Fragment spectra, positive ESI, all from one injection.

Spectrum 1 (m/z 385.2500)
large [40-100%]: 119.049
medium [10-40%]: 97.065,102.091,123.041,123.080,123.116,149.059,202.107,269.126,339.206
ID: Small ions: 123.116 C9H15+, 123.080 C8H11O+, 97.065 C6H9O+. Ranked ion formulas (unconfirmed): C20H37N2O3S+ (score 0.18, explains 67%). tR 550 s.

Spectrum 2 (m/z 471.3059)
large [40-100%]: 371.217 [C18H31N2O6+],471.305 [C24H43N2O7+ (precursor)]
medium [10-40%]: 331.185 [C15H27N2O6+]
small [0-10%]: 123.117 [C9H15+],162.076 [C6H12NO4+],202.107 [C9H16NO4+],302.196 [C15H28NO5+],324.216 [C18H30NO4+],412.217,424.305
ID: Ion formula probably C24H43N2O7+. Estimated probability 0.78. tR 557 s.

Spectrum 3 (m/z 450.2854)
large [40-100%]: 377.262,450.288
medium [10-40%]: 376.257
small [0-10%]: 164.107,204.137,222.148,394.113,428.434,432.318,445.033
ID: Ranked ion formulas (unconfirmed): C25H41ClN3O2+ (score 0.09, explains 52%). tR 564 s.

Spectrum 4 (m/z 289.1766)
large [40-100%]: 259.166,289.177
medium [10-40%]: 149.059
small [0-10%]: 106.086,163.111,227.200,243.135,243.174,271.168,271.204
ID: Ion formula probably C18H25O3+. This spectrum alone may not be enough to confirm it. tR 565 s.

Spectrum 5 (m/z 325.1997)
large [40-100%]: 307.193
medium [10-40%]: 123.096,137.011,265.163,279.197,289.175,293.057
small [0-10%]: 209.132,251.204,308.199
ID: Ion formula probably C18H29O5+. tR 568 s.

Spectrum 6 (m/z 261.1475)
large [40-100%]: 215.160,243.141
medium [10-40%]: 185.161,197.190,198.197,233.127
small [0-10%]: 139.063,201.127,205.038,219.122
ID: Ion formula probably C16H21O3+. Much of the strong signal is not assigned to this ion. tR 569 s.

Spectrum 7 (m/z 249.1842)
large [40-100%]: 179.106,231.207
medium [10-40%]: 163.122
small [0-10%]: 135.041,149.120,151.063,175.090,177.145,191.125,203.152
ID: Ion formula probably C16H25O2+. This scan alone may not settle the call. Much of the strong signal is not assigned to this ion. tR 580 s.

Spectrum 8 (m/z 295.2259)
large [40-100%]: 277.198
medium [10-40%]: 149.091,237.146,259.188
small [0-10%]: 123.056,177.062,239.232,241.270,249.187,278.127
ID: Composition C18H31O3+; not identified further. This scan alone may not settle the call. Much of the strong signal is not assigned to this ion. tR 582 s.

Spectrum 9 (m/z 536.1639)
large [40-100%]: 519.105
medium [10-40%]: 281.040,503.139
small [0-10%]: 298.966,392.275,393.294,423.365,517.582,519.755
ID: Likely siloxane background ion. This scan alone may not settle the call. Estimated probability 0.93. tR 591 s.

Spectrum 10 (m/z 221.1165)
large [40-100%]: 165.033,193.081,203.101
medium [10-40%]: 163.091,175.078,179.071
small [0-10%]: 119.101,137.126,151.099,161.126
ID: Composition C13H17O3+; not identified further. This scan alone may not settle the call. Much of the strong signal is not assigned to this ion. tR 603 s.

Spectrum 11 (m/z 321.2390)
large [40-100%]: 221.150 [C12H22NaO2+],251.161 [C13H24NaO3+ (loss of C5H10)],321.239 [C18H34NaO3+ (precursor)]
medium [10-40%]: 151.072 [C7H12NaO2+]
small [0-10%]: 109.101,123.117,233.150 [C13H22NaO2+ (loss of C5H12O)],245.150,291.229,303.229 [C18H32NaO2+ (loss of H2O)]
ID: Ion formula probably C18H34NaO3+. This spectrum alone may not be enough to confirm it. Estimated probability 0.70. tR 606 s.

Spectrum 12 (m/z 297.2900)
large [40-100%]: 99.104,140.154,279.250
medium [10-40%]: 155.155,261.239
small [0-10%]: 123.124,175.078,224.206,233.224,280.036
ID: Composition C18H37N2O+; not identified further. This scan alone may not settle the call. Much of the strong signal is not assigned to this ion. tR 610 s.

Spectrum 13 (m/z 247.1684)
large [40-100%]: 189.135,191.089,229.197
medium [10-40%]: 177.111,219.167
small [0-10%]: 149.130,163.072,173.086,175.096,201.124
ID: Composition C16H23O2+; not identified further. This scan alone may not settle the call. Much of the strong signal is not assigned to this ion. tR 611 s.

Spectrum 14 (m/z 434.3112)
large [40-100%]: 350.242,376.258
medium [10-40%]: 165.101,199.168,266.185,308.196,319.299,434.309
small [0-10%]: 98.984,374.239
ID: Not annotated. tR 614 s.

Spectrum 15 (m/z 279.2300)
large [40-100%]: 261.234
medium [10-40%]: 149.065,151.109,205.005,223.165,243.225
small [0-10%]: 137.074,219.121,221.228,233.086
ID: Composition C18H31O2+; not identified further. This scan alone may not settle the call. Much of the strong signal is not assigned to this ion. tR 622 s.

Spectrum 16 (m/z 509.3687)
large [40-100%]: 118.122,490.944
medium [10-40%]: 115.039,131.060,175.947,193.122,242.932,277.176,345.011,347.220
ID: Small ions: 131.060 C8H7N2+, 118.122 C6H16NO+, 115.039 C5H7O3+. tR 640 s.

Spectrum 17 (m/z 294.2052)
large [40-100%]: 135.116 [C10H15+],238.143 [C13H20NO3+ (loss of C4H8)],276.195 [C17H26NO2+ (loss of H2O)],276.232,277.215
medium [10-40%]: 95.085 [C7H11+],109.101 [C8H13+],121.101 [C9H13+],123.116 [C9H15+],161.131 [C12H17+]
ID: Composition C17H28NO3+; not identified further. Estimated probability 0.95. tR 642 s.

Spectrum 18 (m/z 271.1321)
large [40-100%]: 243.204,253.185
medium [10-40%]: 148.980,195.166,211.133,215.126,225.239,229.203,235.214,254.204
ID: Composition C17H19O3+; not identified further. This scan alone may not settle the call. Much of the strong signal is not assigned to this ion. tR 648 s.

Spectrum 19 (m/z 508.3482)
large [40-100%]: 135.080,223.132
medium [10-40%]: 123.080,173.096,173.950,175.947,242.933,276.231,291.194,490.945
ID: Unknown. tR 649 s.

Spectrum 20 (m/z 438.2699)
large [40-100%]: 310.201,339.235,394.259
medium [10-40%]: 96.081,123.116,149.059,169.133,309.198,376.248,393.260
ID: Small ions: 123.116 C9H15+, 96.081 C6H10N+. tR 650 s.

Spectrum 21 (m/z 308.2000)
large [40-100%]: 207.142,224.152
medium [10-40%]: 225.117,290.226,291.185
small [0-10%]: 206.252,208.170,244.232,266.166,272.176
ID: Ion formula probably C21H26NO+. This scan alone may not settle the call. Much of the strong signal is not assigned to this ion. tR 656 s.

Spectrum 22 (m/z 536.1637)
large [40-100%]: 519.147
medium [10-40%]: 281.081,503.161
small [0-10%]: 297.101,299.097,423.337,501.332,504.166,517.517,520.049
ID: Likely siloxane background ion. This scan alone may not settle the call. Estimated probability 0.93. tR 660 s.

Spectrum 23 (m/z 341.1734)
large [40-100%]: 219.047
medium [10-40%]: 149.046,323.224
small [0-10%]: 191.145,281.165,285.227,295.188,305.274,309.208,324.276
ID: Composition C21H25O4+; not identified further. This scan alone may not settle the call. Much of the strong signal is not assigned to this ion. tR 664 s.

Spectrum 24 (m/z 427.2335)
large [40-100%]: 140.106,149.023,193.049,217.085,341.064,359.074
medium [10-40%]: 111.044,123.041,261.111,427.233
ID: Unknown. tR 664 s.

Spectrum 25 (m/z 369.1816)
large [40-100%]: 149.059 [C9H9O2+],313.119 [C17H17N2O4+ (loss of C4H8)],327.077
medium [10-40%]: 105.070 [C8H9+],119.049 [C8H7O+],121.064 [C8H9O+],135.080 [C9H11O+],177.090 [C11H13O2+],285.147 [C18H21O3+ (loss of C3H4N2O)],309.151
ID: Ion formula probably C21H25N2O4+. This scan alone may not settle the call. Estimated probability 0.62. tR 665 s.

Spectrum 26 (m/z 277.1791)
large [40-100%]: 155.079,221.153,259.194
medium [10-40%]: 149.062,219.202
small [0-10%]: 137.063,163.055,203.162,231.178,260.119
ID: Ion formula probably C17H25O3+. Much of the strong signal is not assigned to this ion. tR 681 s.

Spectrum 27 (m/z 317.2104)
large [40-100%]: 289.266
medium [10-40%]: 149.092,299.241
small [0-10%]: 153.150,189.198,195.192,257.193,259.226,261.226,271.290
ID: Composition C20H29O3+; not identified further. This scan alone may not settle the call. Much of the strong signal is not assigned to this ion. tR 683 s.

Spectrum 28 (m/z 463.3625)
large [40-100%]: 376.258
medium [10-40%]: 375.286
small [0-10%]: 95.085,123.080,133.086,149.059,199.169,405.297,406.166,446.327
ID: Small ions: 123.080 C8H11O+, 95.085 C7H11+. Ranked ion formulas (unconfirmed): C26H47N4O3+ (score 0.09, explains 76%). tR 687 s.

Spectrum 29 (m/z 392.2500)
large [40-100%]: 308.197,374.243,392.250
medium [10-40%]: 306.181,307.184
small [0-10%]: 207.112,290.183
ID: Ranked ion formulas (unconfirmed): C19H35N3NaO4+ (score 0.26, explains 100%). tR 692 s.

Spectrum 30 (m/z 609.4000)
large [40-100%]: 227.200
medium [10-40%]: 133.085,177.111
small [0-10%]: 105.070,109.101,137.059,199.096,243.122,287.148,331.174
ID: Small ions: 105.070 C8H9+. Ranked ion formulas (unconfirmed): C34H57O9+ (score 0.09, explains 97%). tR 699 s.

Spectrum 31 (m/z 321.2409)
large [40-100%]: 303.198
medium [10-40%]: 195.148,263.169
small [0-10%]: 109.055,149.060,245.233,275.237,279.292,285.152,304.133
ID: Ion formula probably C20H33O3+. Much of the strong signal is not assigned to this ion. tR 706 s.

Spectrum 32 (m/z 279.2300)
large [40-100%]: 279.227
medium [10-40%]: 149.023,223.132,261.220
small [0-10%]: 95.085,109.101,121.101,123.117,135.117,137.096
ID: Losses from the precursor: H2O to 261.220. Small ions: 137.096 C9H13O+, 135.117 C10H15+, 123.117 C9H15+, 121.101 C9H13+, 109.101 C8H13+, 95.085 C7H11+. tR 707 s.

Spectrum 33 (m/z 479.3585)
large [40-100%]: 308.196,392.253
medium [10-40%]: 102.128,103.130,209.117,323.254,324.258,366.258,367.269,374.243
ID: Small ions: 102.128 C6H16N+. tR 710 s.

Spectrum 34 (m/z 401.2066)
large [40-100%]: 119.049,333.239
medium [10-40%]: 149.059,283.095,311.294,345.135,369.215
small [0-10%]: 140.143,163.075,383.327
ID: Small ions: 140.143 C9H18N+. tR 711 s.

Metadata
Organism: Homo sapiens
Mass spectrometer: LTQ Orbitrap Velos
Study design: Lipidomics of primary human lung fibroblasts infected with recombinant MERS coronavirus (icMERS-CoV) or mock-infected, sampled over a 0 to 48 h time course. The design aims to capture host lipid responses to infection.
Preparation in this study: MPLEx chloroform/methanol extraction of cells, lipid (organic) phase dried; LC-MS/MS lipidomics in positive mode on a C18 HSS T3 column, LTQ Orbitrap Velos.
Sample: method: lipidomics LC-MS/MS, HSST3 column, positive mode; time: 0 h; material: primary lung fibroblasts; treatment: mock infection (control)
Title: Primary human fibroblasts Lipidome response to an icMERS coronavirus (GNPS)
